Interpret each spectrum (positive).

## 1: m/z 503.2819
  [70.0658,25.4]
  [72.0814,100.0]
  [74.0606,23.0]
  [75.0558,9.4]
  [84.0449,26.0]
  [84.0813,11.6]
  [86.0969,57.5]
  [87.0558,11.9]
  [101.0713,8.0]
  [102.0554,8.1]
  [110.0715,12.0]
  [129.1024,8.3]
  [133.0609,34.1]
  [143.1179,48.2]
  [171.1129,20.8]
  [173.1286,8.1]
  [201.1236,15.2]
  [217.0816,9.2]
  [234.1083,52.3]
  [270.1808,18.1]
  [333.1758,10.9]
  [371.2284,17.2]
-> Likely formula C21H38N6O8 ([M+H]+, ion C21H39N6O8+). tR 1.3 min.
Peak assignments: 70.0658 = C4H8N+ | 72.0814 = C4H10N+ | 74.0606 = C3H8NO+ | 75.0558 = C2H7N2O+ | 84.0449 = C4H6NO+ | 84.0813 = C5H10N+ | 86.0969 = C5H12N+ | 87.0558 = C3H7N2O+ | 101.0713 = C4H9N2O+ | 102.0554 = C4H8NO2+ | 110.0715 = C5H8N3+ | 129.1024 = C6H13N2O+ | 133.0609 = C4H9N2O3+ | 143.1179 = C7H15N2O+ | 171.1129 = C8H15N2O2+ | 173.1286 = C8H17N2O2+ | 201.1236 = C9H17N2O3+ | 234.1083 = C8H16N3O5+ | 371.2284 = C17H31N4O5+ (C4H8N2O3 lost)

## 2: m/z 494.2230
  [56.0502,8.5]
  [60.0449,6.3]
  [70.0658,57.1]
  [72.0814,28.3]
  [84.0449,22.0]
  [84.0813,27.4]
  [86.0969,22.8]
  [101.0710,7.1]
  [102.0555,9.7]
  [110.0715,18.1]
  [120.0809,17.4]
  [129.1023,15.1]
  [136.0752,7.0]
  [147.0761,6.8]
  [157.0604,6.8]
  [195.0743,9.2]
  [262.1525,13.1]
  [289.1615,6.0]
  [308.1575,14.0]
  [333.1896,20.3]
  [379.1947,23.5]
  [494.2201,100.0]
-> Fragments with one fitting formula: 147.0761 C5H11N2O3+, 120.0809 C8H10N+, 110.0715 C5H8N3+, 102.0555 C4H8NO2+, 101.0710 C4H9N2O+, 86.0969 C5H12N+, 84.0813 C5H10N+, 84.0449 C4H6NO+, 72.0814 C4H10N+, 70.0658 C4H8N+, 60.0449 C2H6NO+, 56.0502 C3H6N+. Often a marker: 120.0809 (phenylalanine immonium), 110.0715 (histidine immonium), 86.0969 (leucine or isoleucine immonium); isomers are possible. tR 1.5 min.

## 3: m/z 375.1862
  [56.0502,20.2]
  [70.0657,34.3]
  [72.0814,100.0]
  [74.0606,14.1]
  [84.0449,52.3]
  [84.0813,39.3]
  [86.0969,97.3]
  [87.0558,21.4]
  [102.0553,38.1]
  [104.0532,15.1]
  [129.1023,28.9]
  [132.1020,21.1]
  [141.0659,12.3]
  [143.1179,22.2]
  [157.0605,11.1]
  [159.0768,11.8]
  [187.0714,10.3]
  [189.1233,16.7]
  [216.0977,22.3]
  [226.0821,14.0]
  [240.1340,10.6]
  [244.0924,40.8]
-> Tentatively Asn-Glu-Ile, CCC(C)C(NC(=O)C(CCC(=O)O)NC(=O)C(N)CC(N)=O)C(=O)O or a related isomer (C15H26N4O7, [M+H]+). tR 1.5 min.
Candidates for C15H26N4O7 [M+H]+, with the chance of each: Asn-Glu-Ile, CCC(C)C(NC(=O)C(CCC(=O)O)NC(=O)C(N)CC(N)=O)C(=O)O (0.34) | Asn-Glu-Leu, CC(C)CC(NC(=O)C(CCC(=O)O)NC(=O)C(N)CC(N)=O)C(=O)O (0.03) | none of these (0.63)
Peak assignments: 56.0502 = C3H6N+ | 70.0657 = C4H8N+ | 72.0814 = C4H10N+ | 74.0606 = C3H8NO+ | 84.0449 = C4H6NO+ | 84.0813 = C5H10N+ | 86.0969 = C5H12N+ | 87.0558 = C3H7N2O+ | 102.0553 = C4H8NO2+ | 129.1023 = C6H13N2O+ | 132.1020 = C6H14NO2+ | 141.0659 = C6H9N2O2+ | 143.1179 = C7H15N2O+ | 157.0605 = C6H9N2O3+ | 159.0768 = C6H11N2O3+ | 187.0714 = C7H11N2O4+ (C8H16N2O3 lost) | 189.1233 = C8H17N2O3+ (C7H10N2O4 lost) | 216.0977 = C8H14N3O4+ (C7H13NO3 lost) | 226.0821 = C9H12N3O4+ (C6H15NO3 lost) | 240.1340 = C11H18N3O3+ (C4H9NO4 lost) | 244.0924 = C9H14N3O5+ (C6H13NO2 lost)

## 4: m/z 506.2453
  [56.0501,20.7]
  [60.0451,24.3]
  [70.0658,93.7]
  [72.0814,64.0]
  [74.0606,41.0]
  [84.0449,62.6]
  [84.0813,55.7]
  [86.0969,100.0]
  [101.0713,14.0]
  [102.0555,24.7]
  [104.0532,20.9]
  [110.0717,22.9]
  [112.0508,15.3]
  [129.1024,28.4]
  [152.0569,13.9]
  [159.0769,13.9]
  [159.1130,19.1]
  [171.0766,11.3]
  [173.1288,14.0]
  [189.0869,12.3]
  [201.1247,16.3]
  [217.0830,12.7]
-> Best ion formula, uncertain: C20H36N5O10+. tR 1.6 min.
Peak assignments: 56.0501 = C3H6N+ | 60.0451 = C2H6NO+ | 70.0658 = C4H8N+ | 72.0814 = C4H10N+ | 74.0606 = C3H8NO+ | 84.0449 = C4H6NO+ | 84.0813 = C5H10N+ | 86.0969 = C5H12N+ | 101.0713 = C4H9N2O+ | 102.0555 = C4H8NO2+ | 110.0717 = C5H8N3+ | 112.0508 = C4H6N3O+ | 129.1024 = C6H13N2O+ | 152.0569 = C5H6N5O+ | 159.0769 = C6H11N2O3+ | 159.1130 = C7H15N2O2+ | 171.0766 = C7H11N2O3+ | 173.1288 = C8H17N2O2+ | 189.0869 = C7H13N2O4+ | 201.1247 = C9H17N2O3+ | 217.0830 = C8H13N2O5+

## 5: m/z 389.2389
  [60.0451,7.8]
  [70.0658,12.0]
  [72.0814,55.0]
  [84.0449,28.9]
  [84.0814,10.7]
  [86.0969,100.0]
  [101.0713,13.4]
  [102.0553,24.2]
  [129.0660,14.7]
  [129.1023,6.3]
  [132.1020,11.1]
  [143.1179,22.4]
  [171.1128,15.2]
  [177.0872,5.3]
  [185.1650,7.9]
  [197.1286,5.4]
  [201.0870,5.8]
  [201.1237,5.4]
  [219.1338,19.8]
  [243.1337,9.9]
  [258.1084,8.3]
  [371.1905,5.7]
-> Likely formula C17H32N4O6 ([M+H]+, ion C17H33N4O6+). Likely class: Polypeptides. A better scan would help confirm this. tR 1.7 min.
Peak assignments: 60.0451 = C2H6NO+ | 70.0658 = C4H8N+ | 72.0814 = C4H10N+ | 84.0449 = C4H6NO+ | 84.0814 = C5H10N+ | 86.0969 = C5H12N+ | 101.0713 = C4H9N2O+ | 102.0553 = C4H8NO2+ | 129.0660 = C5H9N2O2+ | 129.1023 = C6H13N2O+ | 132.1020 = C6H14NO2+ | 143.1179 = C7H15N2O+ | 171.1128 = C8H15N2O2+ | 177.0872 = C6H13N2O4+ | 185.1650 = C10H21N2O+ | 197.1286 = C10H17N2O2+ (C7H16N2O4 lost) | 201.0870 = C8H13N2O4+ (C9H20N2O2 lost) | 201.1237 = C9H17N2O3+ (C8H16N2O3 lost) | 219.1338 = C9H19N2O4+ (C8H14N2O2 lost) | 243.1337 = C11H19N2O4+ (C6H14N2O2 lost) | 258.1084 = C10H16N3O5+ (C7H17NO lost)

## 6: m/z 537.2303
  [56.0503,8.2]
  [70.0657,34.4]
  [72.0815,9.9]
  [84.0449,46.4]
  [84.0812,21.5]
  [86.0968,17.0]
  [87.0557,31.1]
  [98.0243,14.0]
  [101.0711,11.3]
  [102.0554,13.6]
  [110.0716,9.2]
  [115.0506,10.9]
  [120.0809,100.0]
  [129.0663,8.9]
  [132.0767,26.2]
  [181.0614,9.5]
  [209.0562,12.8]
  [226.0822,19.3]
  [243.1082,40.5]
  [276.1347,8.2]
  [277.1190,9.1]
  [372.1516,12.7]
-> Fragments with one fitting formula: 129.0663 C5H9N2O2+, 120.0809 C8H10N+, 115.0506 C4H7N2O2+, 110.0716 C5H8N3+, 102.0554 C4H8NO2+, 101.0711 C4H9N2O+, 98.0243 C4H4NO2+, 87.0557 C3H7N2O+, 86.0968 C5H12N+, 84.0812 C5H10N+, 84.0449 C4H6NO+, 72.0815 C4H10N+, 70.0657 C4H8N+, 56.0503 C3H6N+. Often a marker: 120.0809 (phenylalanine immonium), 86.0968 (leucine or isoleucine immonium), 84.0812 (lysine or pipecolate immonium); isomers are possible. tR 1.7 min.

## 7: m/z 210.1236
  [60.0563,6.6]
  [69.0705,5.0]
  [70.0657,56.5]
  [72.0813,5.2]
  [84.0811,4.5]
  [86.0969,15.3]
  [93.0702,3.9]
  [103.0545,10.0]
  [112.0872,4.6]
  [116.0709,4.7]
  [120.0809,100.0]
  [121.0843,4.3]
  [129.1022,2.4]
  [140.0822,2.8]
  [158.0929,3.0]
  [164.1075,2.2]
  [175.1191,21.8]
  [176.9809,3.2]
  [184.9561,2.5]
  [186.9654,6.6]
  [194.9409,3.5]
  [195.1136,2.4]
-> Fragments with one fitting formula: 120.0809 C8H10N+, 103.0545 C8H7+, 86.0969 C5H12N+, 72.0813 C4H10N+, 70.0657 C4H8N+. Often a marker: 120.0809 (phenylalanine immonium), 86.0969 (leucine or isoleucine immonium), 70.0657 (proline immonium); isomers are possible. Tentative formulas, best first: C10H16N3O2+ (score 0.29, explains 79%). tR 1.8 min.

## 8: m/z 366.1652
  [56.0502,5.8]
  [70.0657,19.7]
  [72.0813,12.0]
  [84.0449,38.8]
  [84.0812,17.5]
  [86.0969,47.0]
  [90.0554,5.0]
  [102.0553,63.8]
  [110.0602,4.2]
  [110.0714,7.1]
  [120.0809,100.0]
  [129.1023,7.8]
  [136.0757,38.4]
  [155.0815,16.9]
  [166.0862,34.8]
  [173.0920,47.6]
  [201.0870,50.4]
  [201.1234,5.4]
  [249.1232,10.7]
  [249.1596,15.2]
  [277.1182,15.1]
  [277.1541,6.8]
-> Tentatively Glu-Ala-Phe, CC(NC(=O)C(N)CCC(=O)O)C(=O)NC(Cc1ccccc1)C(=O)O or a related isomer (C17H23N3O6, [M+H]+). tR 1.8 min.
Candidates for C17H23N3O6 [M+H]+, with the chance of each: Glu-Ala-Phe, CC(NC(=O)C(N)CCC(=O)O)C(=O)NC(Cc1ccccc1)C(=O)O (0.42) | none of these (0.58)
Peak assignments: 56.0502 = C3H6N+ | 70.0657 = C4H8N+ | 72.0813 = C4H10N+ | 84.0449 = C4H6NO+ | 84.0812 = C5H10N+ | 86.0969 = C5H12N+ | 90.0554 = C3H8NO2+ | 102.0553 = C4H8NO2+ | 110.0602 = C6H8NO+ | 110.0714 = C5H8N3+ | 120.0809 = C8H10N+ | 129.1023 = C6H13N2O+ | 136.0757 = C8H10NO+ | 155.0815 = C7H11N2O2+ | 166.0862 = C9H12NO2+ | 173.0920 = C7H13N2O3+ (C10H11NO3 lost) | 201.0870 = C8H13N2O4+ (C9H11NO2 lost) | 201.1234 = C9H17N2O3+ (C8H7NO3 lost) | 249.1232 = C13H17N2O3+ (C4H7NO3 lost) | 249.1596 = C14H21N2O2+ (C3H3NO4 lost) | 277.1182 = C14H17N2O4+ (C3H7NO2 lost)

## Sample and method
Sample origin: Golden Syrian hamster
MS platform: Q Exactive Plus
Method: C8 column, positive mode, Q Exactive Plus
Material: gut
Treatment: antibiotics
Health: infected with Leishmania donovani
Data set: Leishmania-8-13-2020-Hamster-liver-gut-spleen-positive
